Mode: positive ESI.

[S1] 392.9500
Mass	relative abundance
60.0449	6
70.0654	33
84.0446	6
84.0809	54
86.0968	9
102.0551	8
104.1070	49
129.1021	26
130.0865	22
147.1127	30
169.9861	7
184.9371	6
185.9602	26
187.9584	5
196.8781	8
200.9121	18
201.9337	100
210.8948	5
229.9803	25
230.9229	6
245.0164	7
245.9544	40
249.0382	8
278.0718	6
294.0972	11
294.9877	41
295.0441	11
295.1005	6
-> Likely inorganic or metal-containing ion. Elutes at 0.3 min.

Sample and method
Organism: Mus musculus
Acquired on: Q Exactive
This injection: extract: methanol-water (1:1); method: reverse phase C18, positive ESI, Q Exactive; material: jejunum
Dataset: ABX 3D Mouse Plates 1-16
